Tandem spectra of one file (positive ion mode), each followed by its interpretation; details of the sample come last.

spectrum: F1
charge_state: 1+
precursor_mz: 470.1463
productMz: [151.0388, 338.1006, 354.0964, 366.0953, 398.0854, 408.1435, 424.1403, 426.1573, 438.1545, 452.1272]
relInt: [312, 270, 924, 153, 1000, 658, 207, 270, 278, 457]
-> Losses from the precursor: CO2 to 426.1573, CH2O2 to 424.1403. Ranked ion formulas (unconfirmed): C24H24NO9+ 0.37. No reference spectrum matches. Eluted at 4.5 min.

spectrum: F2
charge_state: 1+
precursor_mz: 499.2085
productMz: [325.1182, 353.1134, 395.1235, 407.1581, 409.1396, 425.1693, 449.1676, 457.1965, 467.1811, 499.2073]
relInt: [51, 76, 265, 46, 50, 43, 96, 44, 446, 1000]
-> Losses from the precursor: CH4O to 467.1811. Ranked ion formulas (unconfirmed): C26H31N2O8+ 0.44. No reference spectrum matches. Eluted at 4.6 min.

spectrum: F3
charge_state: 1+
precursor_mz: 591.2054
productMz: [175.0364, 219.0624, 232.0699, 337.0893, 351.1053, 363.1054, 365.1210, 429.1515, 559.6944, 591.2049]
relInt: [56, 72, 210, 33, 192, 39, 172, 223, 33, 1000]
assignment: ["C8H8NaO3+", "C10H12NaO4+", "C11H13NaO4+•", "C14H18NaO8+", "C15H20NaO8+", "C16H20NaO8+", "C16H22NaO8+", "C21H26NaO8+", null, "precursor"]
-> [M+Na]+ of C27H36O13; a weak lead is Citrusin B, COc1cc(C(O)C(CO)Oc2c(OC)cc(C=CCO)cc2OC)ccc1OC1OC(CO)C(O)C(O)C1O or something close to it. Confidence 0.61. Eluted at 4.1 min.
Ranked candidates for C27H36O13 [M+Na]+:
  Citrusin B, COc1cc(C(O)C(CO)Oc2c(OC)cc(C=CCO)cc2OC)ccc1OC1OC(CO)C(O)C(O)C1O: 61%
  not listed: 39%

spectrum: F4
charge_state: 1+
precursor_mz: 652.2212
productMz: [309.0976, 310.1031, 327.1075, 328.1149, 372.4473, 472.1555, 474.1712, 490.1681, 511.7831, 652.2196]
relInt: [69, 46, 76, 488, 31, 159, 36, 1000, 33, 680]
assignment: ["C15H17O7+", null, "C15H19O8+", "C16H19NNaO5+", null, "C19H29NaO12+•", null, "C22H29NNaO10+", null, "precursor"]
-> Tentative composition C28H39NNaO15+. Another ion of the same compound would help confirm this. Confidence 0.67. Eluted at 4.2 min.

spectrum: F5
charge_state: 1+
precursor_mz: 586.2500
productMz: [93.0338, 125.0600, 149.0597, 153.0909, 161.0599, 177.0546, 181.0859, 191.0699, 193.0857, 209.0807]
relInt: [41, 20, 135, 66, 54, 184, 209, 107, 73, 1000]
assignment: ["C6H5O+", null, "C9H9O2+", "C9H13O2+", "C10H9O2+", "C10H9O3+", "C10H13O3+", "C11H11O3+", "C11H13O3+", "C11H13O4+"]
-> [M+NH4]+ of C27H36O13; a weak lead is Citrusin B, COc1cc(C(O)C(CO)Oc2c(OC)cc(C=CCO)cc2OC)ccc1OC1OC(CO)C(O)C(O)C1O or something close to it. Confidence 0.52. Eluted at 4.1 min.
Ranked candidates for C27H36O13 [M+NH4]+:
  Citrusin B, COc1cc(C(O)C(CO)Oc2c(OC)cc(C=CCO)cc2OC)ccc1OC1OC(CO)C(O)C(O)C1O: 30%
  Guaiacylglycerol beta-sinapyl ether 7-O-glucoside, COc1cc(C(OC2OC(CO)C(O)C(O)C2O)C(CO)Oc2c(OC)cc(C=CCO)cc2OC)ccc1O: 11%
  COc1cc(C(O)C(CO)Oc2c(OC)cc(C=CCOC3OC(CO)C(O)C(O)C3O)cc2OC)ccc1O: 3%
  not listed: 56%

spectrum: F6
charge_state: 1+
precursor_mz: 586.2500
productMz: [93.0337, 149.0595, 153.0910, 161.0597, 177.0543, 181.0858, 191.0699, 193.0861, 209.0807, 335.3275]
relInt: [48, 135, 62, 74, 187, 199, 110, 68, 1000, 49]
assignment: ["C6H5O+", "C9H9O2+", "C9H13O2+", "C10H9O2+", "C10H9O3+", "C10H13O3+", "C11H11O3+", "C11H13O3+", "C11H13O4+", null]
-> [M+NH4]+ of C27H36O13; a weak lead is Citrusin B, COc1cc(C(O)C(CO)Oc2c(OC)cc(C=CCO)cc2OC)ccc1OC1OC(CO)C(O)C(O)C1O or something close to it. Confidence 0.52. Eluted at 4.1 min.
Ranked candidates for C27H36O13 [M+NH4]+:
  Citrusin B, COc1cc(C(O)C(CO)Oc2c(OC)cc(C=CCO)cc2OC)ccc1OC1OC(CO)C(O)C(O)C1O: 30%
  Guaiacylglycerol beta-sinapyl ether 7-O-glucoside, COc1cc(C(OC2OC(CO)C(O)C(O)C2O)C(CO)Oc2c(OC)cc(C=CCO)cc2OC)ccc1O: 11%
  COc1cc(C(O)C(CO)Oc2c(OC)cc(C=CCOC3OC(CO)C(O)C(O)C3O)cc2OC)ccc1O: 3%
  not listed: 56%

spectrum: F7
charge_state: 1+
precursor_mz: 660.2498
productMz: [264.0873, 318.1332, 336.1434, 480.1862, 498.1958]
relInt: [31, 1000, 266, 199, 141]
assignment: [null, "C17H20NO5+", "C17H22NO6+", "C23H30NO10+", "C23H32NO11+"]
-> Likely formula C29H41NO16 ([M+H]+, ion C29H42NO16+). Confidence 0.83. Eluted at 4.3 min.

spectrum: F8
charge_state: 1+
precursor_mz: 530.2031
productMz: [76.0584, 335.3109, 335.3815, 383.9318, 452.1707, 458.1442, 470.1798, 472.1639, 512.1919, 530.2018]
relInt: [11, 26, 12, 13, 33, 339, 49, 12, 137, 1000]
assignment: [null, null, null, null, "C25H26NO7+ (loss of C2H6O3)", "C23H24NO9+ (loss of C4H8O)", "C25H28NO8+ (loss of C2H4O2)", null, "C27H30NO9+ (loss of H2O)", "precursor"]
-> Likely formula C27H31NO10 ([M+H]+, ion C27H32NO10+). This scan alone may not settle the call. Confidence 0.77. Eluted at 4.6 min.

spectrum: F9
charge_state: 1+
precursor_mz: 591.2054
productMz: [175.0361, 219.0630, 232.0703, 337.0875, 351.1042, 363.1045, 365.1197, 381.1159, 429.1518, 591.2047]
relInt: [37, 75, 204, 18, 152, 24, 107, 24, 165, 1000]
assignment: ["C8H8NaO3+", "C10H12NaO4+", "C11H13NaO4+•", null, "C15H20NaO8+", "C16H20NaO8+", "C16H22NaO8+", "C16H22NaO9+", "C21H26NaO8+", "precursor"]
-> [M+Na]+ of C27H36O13; a weak lead is Citrusin B, COc1cc(C(O)C(CO)Oc2c(OC)cc(C=CCO)cc2OC)ccc1OC1OC(CO)C(O)C(O)C1O or something close to it. Likely class: Lignan glycosides. Confidence 0.61. Eluted at 4.1 min.
Ranked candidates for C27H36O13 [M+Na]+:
  Citrusin B, COc1cc(C(O)C(CO)Oc2c(OC)cc(C=CCO)cc2OC)ccc1OC1OC(CO)C(O)C(O)C1O: 61%
  not listed: 39%

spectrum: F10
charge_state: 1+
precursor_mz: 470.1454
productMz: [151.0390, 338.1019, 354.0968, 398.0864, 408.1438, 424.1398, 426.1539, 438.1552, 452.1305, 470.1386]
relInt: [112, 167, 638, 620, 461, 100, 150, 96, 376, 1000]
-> Losses from the precursor: CH2O2 to 424.1398, C5H8O4 to 338.1019. Ranked ion formulas (unconfirmed): C24H24NO9+ 0.80. Assuming C24H24NO9+: fragments: 426.1539 C23H24NO7+, 424.1398 C23H22NO7+, 408.1438 C23H22NO6+, 398.0864 C20H16NO8+, 354.0968 C19H16NO6+, 338.1019 C19H16NO5+, 151.0390 C8H7O3+. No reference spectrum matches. Eluted at 4.5 min.

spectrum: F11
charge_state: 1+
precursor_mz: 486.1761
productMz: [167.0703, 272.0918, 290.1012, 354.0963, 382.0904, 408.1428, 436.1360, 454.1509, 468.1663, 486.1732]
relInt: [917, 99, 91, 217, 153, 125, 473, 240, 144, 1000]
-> Losses from the precursor: H2O to 468.1663, CH4O to 454.1509. No formula scored well. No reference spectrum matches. Eluted at 4.1 min.

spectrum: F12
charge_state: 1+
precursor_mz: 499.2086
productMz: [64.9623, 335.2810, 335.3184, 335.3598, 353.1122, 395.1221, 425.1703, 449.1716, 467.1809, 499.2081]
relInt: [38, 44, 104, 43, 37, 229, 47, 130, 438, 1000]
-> Ranked ion formulas (unconfirmed): C26H31N2O8+ 0.14. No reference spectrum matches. Eluted at 4.6 min.

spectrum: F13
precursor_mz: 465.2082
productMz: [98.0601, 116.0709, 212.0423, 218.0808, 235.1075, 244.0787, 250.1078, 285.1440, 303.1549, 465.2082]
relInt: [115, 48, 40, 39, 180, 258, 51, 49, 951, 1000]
assignment: ["C5H8NO+", "C5H10NO2+", null, "C12H12NO3+", "C12H15N2O3+", null, "C13H16NO4+", "C13H21N2O5+", "C13H23N2O6+", "precursor"]
-> [M+H]+ of C19H32N2O11; a weak lead is COC1=C(NC(CCC(N)=O)COC2OC(CO)C(O)C(O)C2O)CC(O)(CO)CC1=O or something close to it. Confidence 0.51. Eluted at 1.9 min.
Ranked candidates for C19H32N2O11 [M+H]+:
  COC1=C(NC(CCC(N)=O)COC2OC(CO)C(O)C(O)C2O)CC(O)(CO)CC1=O: 38%
  COC1=C(NC(CCC(N)=O)COC2C(CO)OC(O)C(O)C2O)CC(O)(CO)CC1=O: 18%
  COC1=C(NC(CO)CCC(N)=O)CC(CO)(OC2C(CO)OC(O)C(O)C2O)CC1=O: 3%
  not listed: 41%

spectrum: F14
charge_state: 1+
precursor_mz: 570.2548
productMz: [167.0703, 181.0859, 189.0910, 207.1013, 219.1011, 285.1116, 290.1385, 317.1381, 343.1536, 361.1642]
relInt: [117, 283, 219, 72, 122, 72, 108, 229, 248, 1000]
assignment: ["C9H11O3+", "C10H13O3+", "C12H13O2+", "C12H15O3+", "C13H15O3+", "C17H17O4+", "C16H20NO4+", "C18H21O5+", "C20H23O5+", "C20H25O6+"]
-> [M+NH4]+ of C27H36O12; a weak lead is COc1cc(C2Oc3c(OC)cc(CCCO)cc3C2COC2OC(CO)C(O)C(O)C2O)cc(OC)c1O or something close to it. Confidence 0.52. Eluted at 4.4 min.

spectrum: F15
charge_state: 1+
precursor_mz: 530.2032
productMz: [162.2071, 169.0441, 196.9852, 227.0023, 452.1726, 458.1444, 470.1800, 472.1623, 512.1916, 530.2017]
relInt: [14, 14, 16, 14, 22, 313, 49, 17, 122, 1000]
assignment: [null, null, null, null, "C25H26NO7+ (loss of C2H6O3)", "C23H24NO9+ (loss of C4H8O)", "C25H28NO8+ (loss of C2H4O2)", "C24H26NO9+ (loss of C3H6O)", "C27H30NO9+ (loss of H2O)", "precursor"]
-> Likely formula C27H31NO10 ([M+H]+, ion C27H32NO10+). This scan alone may not settle the call. Confidence 0.77. Eluted at 4.6 min.

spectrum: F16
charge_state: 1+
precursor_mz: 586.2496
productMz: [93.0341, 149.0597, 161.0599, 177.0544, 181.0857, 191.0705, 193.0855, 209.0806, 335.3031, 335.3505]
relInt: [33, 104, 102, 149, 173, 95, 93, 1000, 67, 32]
assignment: [null, "C9H9O2+", "C10H9O2+", "C10H9O3+", "C10H13O3+", "C11H11O3+", "C11H13O3+", "C11H13O4+", null, null]
-> [M+NH4]+ of C27H36O13; a weak lead is Citrusin B, COc1cc(C(O)C(CO)Oc2c(OC)cc(C=CCO)cc2OC)ccc1OC1OC(CO)C(O)C(O)C1O or something close to it. Confidence 0.52. Eluted at 4.3 min.
Ranked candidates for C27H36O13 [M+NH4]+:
  Citrusin B, COc1cc(C(O)C(CO)Oc2c(OC)cc(C=CCO)cc2OC)ccc1OC1OC(CO)C(O)C(O)C1O: 30%
  Guaiacylglycerol beta-sinapyl ether 7-O-glucoside, COc1cc(C(OC2OC(CO)C(O)C(O)C2O)C(CO)Oc2c(OC)cc(C=CCO)cc2OC)ccc1O: 11%
  COc1cc(C(O)C(CO)Oc2c(OC)cc(C=CCOC3OC(CO)C(O)C(O)C3O)cc2OC)ccc1O: 3%
  not listed: 56%

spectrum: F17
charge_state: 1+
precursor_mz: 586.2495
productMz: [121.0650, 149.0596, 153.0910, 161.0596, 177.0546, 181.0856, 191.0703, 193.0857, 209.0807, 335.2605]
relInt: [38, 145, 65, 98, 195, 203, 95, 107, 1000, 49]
assignment: [null, "C9H9O2+", "C9H13O2+", "C10H9O2+", "C10H9O3+", "C10H13O3+", "C11H11O3+", "C11H13O3+", "C11H13O4+", null]
-> [M+NH4]+ of C27H36O13; a weak lead is Citrusin B, COc1cc(C(O)C(CO)Oc2c(OC)cc(C=CCO)cc2OC)ccc1OC1OC(CO)C(O)C(O)C1O or something close to it. Confidence 0.52. Eluted at 4.3 min.
Ranked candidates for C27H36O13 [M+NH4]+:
  Citrusin B, COc1cc(C(O)C(CO)Oc2c(OC)cc(C=CCO)cc2OC)ccc1OC1OC(CO)C(O)C(O)C1O: 30%
  Guaiacylglycerol beta-sinapyl ether 7-O-glucoside, COc1cc(C(OC2OC(CO)C(O)C(O)C2O)C(CO)Oc2c(OC)cc(C=CCO)cc2OC)ccc1O: 11%
  COc1cc(C(O)C(CO)Oc2c(OC)cc(C=CCOC3OC(CO)C(O)C(O)C3O)cc2OC)ccc1O: 3%
  not listed: 56%

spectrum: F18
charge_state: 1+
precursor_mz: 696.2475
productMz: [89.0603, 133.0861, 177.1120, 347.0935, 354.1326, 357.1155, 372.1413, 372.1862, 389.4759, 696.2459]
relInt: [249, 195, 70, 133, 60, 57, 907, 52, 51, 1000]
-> Losses from the precursor: C12H20O10 to 372.1413. Low-mass fragments fit 133.0861 C6H13O3+, 89.0603 C4H9O2+. Commonly read as 133.0861 (polyethylene glycol unit), 89.0603 (polyethylene glycol unit), though other structures fit. Ranked ion formulas (unconfirmed): C30H43NNaO16+ 0.36; C32H42NO16+ 0.08. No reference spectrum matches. Eluted at 4.4 min.

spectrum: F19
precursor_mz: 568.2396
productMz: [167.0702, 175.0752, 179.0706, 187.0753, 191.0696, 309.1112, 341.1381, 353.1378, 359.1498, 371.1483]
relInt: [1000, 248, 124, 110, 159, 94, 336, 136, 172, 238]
assignment: ["C9H11O3+", "C11H11O2+", "C10H11O3+", "C12H11O2+", "C11H11O3+", "C19H17O4+", "C20H21O5+", null, "C20H23O6+", "C21H23O6+"]
-> [M+NH4]+ of C27H34O12; a weak lead is Scorzonoside, COc1cc(C2Oc3c(OC)cc(C=CCO)cc3C2CO)cc(OC)c1OC1OC(CO)C(O)C(O)C1O or something close to it. Likely class: 2-arylbenzofuran flavonoids. Confidence 0.52. Eluted at 4.4 min.
Ranked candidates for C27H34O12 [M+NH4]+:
  Scorzonoside, COc1cc(C2Oc3c(OC)cc(C=CCO)cc3C2CO)cc(OC)c1OC1OC(CO)C(O)C(O)C1O: 13%
  COc1cc(C2Oc3c(OC)cc(C=CCO)cc3C2COC2OC(CO)C(O)C(O)C2O)cc(OC)c1O: 4%
  not listed: 83%

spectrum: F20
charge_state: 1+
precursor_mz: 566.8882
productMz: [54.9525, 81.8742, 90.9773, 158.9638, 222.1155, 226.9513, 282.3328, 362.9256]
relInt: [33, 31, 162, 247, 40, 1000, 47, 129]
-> Likely inorganic or metal-containing ion. Confidence 0.80. Eluted at 1.8 min.

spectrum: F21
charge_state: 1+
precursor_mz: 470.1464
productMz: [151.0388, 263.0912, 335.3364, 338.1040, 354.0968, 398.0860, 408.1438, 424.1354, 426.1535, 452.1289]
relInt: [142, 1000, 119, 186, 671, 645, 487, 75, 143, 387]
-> Losses from the precursor: C5H8O4 to 338.1040. Ranked ion formulas (unconfirmed): C24H24NO9+ 0.17. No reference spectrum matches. Eluted at 4.2 min.

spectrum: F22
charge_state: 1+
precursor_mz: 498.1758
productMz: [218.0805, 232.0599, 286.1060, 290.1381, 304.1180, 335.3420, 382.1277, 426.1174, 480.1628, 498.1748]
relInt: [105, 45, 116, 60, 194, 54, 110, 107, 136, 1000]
assignment: ["C12H12NO3+", "C12H10NO4+", "C13H18O7+•", "C16H20NO4+", "C16H18NO5+", null, "C21H20NO6+", "C22H20NO8+ (loss of C4H8O)", null, "precursor"]
-> Likely formula C26H27NO9 ([M+H]+, ion C26H28NO9+). Confidence 0.73. Eluted at 4.8 min.

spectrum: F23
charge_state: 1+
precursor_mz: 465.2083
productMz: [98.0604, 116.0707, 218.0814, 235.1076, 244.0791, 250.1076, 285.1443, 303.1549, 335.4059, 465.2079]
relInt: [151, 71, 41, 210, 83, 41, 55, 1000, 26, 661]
assignment: ["C5H8NO+", "C5H10NO2+", "C12H12NO3+", "C12H15N2O3+", null, "C13H16NO4+", "C13H21N2O5+", "C13H23N2O6+", null, "precursor"]
-> [M+H]+ of C19H32N2O11; a weak lead is COC1=C(NC(CCC(N)=O)COC2OC(CO)C(O)C(O)C2O)CC(O)(CO)CC1=O or something close to it. Confidence 0.51. Eluted at 1.9 min.
Ranked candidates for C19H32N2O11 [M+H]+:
  COC1=C(NC(CCC(N)=O)COC2OC(CO)C(O)C(O)C2O)CC(O)(CO)CC1=O: 26%
  COC1=C(NC(CCC(N)=O)COC2C(CO)OC(O)C(O)C2O)CC(O)(CO)CC1=O: 13%
  not listed: 61%

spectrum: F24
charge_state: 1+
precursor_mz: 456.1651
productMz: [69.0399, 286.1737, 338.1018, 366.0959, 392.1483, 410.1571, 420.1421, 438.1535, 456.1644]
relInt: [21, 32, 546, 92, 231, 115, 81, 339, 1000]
assignment: [null, null, "C19H16NO5+", "C20H16NO6+ (loss of C4H10O2)", "C23H22NO5+ (loss of CH2O2 + H2O)", null, null, "C24H24NO7+ (loss of H2O)", "precursor"]
-> Tentative composition C24H26NO8+. Confidence 0.81. Eluted at 4.2 min.

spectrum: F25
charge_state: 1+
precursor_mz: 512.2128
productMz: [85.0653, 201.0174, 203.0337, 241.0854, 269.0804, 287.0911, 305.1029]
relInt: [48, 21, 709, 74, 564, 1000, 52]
assignment: ["C5H9O+", null, "C11H7O4+", "C15H13O3+", "C16H13O4+", "C16H15O5+", "C16H17O6+"]
-> Likely formula C24H30O11 ([M+NH4]+, ion C24H34NO11+). Likely class: Coumarins and derivatives. Confidence 0.77. Eluted at 4.7 min.

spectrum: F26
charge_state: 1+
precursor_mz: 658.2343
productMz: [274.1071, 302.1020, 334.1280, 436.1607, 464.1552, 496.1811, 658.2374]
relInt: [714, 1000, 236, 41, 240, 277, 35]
assignment: ["C15H16NO4+", "C16H16NO5+", "C17H20NO6+", "C21H26NO9+", "C22H26NO10+", "C23H30NO11+", "precursor"]
-> Likely formula C29H39NO16 ([M+H]+, ion C29H40NO16+). Likely class: Prenol lipids. Confidence 0.82. Eluted at 4.7 min.

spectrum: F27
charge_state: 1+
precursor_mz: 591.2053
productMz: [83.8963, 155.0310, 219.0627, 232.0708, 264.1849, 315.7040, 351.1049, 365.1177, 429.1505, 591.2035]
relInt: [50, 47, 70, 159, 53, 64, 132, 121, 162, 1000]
assignment: [null, "C5H8NaO4+", "C10H12NaO4+", "C11H13NaO4+•", null, null, "C15H20NaO8+", null, "C21H26NaO8+", "precursor"]
-> [M+Na]+ of C27H36O13; a weak lead is Citrusin B, COc1cc(C(O)C(CO)Oc2c(OC)cc(C=CCO)cc2OC)ccc1OC1OC(CO)C(O)C(O)C1O or something close to it. Likely class: Lignan glycosides. Confidence 0.57. Eluted at 4.1 min.
Ranked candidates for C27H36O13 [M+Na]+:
  Citrusin B, COc1cc(C(O)C(CO)Oc2c(OC)cc(C=CCO)cc2OC)ccc1OC1OC(CO)C(O)C(O)C1O: 57%
  not listed: 43%

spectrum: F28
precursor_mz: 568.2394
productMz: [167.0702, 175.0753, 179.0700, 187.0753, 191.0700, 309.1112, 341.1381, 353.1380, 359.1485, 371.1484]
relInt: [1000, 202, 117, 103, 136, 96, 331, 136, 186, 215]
assignment: ["C9H11O3+", "C11H11O2+", "C10H11O3+", "C12H11O2+", "C11H11O3+", "C19H17O4+", "C20H21O5+", null, "C20H23O6+", "C21H23O6+"]
-> [M+NH4]+ of C27H34O12; a weak lead is Scorzonoside, COc1cc(C2Oc3c(OC)cc(C=CCO)cc3C2CO)cc(OC)c1OC1OC(CO)C(O)C(O)C1O or something close to it. Confidence 0.52. Eluted at 4.4 min.
Ranked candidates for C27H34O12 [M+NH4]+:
  Scorzonoside, COc1cc(C2Oc3c(OC)cc(C=CCO)cc3C2CO)cc(OC)c1OC1OC(CO)C(O)C(O)C1O: 13%
  COc1cc(C2Oc3c(OC)cc(C=CCO)cc3C2COC2OC(CO)C(O)C(O)C2O)cc(OC)c1O: 4%
  not listed: 83%

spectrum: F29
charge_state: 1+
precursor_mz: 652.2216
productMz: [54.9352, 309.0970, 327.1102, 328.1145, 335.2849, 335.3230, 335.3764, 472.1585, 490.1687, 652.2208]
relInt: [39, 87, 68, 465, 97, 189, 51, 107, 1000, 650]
assignment: [null, "C15H17O7+", null, "C16H19NNaO5+", null, null, null, "C22H27NNaO9+", "C22H29NNaO10+", "precursor"]
-> Tentative composition C28H39NNaO15+. Another ion of the same compound would help confirm this. Confidence 0.66. Eluted at 4.2 min.

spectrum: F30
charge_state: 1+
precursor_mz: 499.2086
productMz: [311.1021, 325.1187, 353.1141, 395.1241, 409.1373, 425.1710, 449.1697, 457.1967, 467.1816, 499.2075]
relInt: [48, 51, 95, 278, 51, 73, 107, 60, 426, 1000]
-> Losses from the precursor: CH4O to 467.1816, C2H2O to 457.1967. No formula scored well. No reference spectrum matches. Eluted at 4.6 min.

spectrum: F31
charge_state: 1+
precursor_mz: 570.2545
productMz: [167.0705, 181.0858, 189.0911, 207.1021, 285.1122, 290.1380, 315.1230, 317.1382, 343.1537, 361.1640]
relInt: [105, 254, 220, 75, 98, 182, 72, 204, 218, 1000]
assignment: ["C9H11O3+", "C10H13O3+", "C12H13O2+", "C12H15O3+", "C17H17O4+", "C16H20NO4+", "C18H19O5+", "C18H21O5+", "C20H23O5+", "C20H25O6+"]
-> [M+NH4]+ of C27H36O12; a weak lead is COc1cc(C2Oc3c(OC)cc(CCCO)cc3C2COC2OC(CO)C(O)C(O)C2O)cc(OC)c1O or something close to it. Likely class: 2-arylbenzofuran flavonoids. Confidence 0.52. Eluted at 4.4 min.

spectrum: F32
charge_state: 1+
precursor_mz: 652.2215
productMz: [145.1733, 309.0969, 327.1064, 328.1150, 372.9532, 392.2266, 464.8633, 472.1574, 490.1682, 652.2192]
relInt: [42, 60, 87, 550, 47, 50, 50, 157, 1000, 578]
assignment: [null, "C15H17O7+", null, "C16H19NNaO5+", null, null, null, "C22H27NNaO9+", "C22H29NNaO10+", "precursor"]
-> Tentative composition C28H39NNaO15+. Another ion of the same compound would help confirm this. Confidence 0.64. Eluted at 4.2 min.

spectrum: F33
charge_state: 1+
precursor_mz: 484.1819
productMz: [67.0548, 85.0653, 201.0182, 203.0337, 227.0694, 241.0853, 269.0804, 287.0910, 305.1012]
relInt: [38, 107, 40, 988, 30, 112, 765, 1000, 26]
assignment: [null, "C5H9O+", null, "C11H7O4+", null, "C15H13O3+", null, "C16H15O5+", null]
-> [M+NH4]+ of C22H26O11; a weak lead is CC(C)(OC1OC(CO)C(O)C(O)C1O)C(O)COc1c2occc2cc2ccc(=O)oc12 or something close to it. Likely class: Coumarins and derivatives. Confidence 0.51. Eluted at 4.7 min.
Ranked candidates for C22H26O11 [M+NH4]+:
  CC(C)(OC1OC(CO)C(O)C(O)C1O)C(O)COc1c2occc2cc2ccc(=O)oc12: 21%
  not listed: 79%

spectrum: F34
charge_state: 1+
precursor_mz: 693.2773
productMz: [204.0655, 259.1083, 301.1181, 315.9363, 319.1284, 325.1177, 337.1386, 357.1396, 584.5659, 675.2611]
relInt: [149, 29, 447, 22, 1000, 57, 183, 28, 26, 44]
assignment: ["C11H10NO3+", null, "C16H17N2O4+", null, "C16H19N2O5+", "C18H17N2O4+", "C16H21N2O6+", null, null, null]
-> Likely formula C35H40N4O11 ([M+H]+, ion C35H41N4O11+). Likely class: Tetrapyrroles and derivatives. Confidence 0.74. Eluted at 4.8 min.
Ranked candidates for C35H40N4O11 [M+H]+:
  COC(=O)C1C(=O)c2c([nH]c(Cc3[nH]c(C=O)c(C)c3CCO)c2C)C1c1[nH]c(C=C2NC(=O)C(C(O)CO)=C2CO)c(C)c1CCC(=O)O (in silico): 11%
  not listed: 89%

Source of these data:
Organism: Ptelea trifoliata
Instrument: Orbitrap Fusion
Material: stem
Setting: botanical garden, adult live plants
Data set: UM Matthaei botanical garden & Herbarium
Tags: Plant peptides
MassIVE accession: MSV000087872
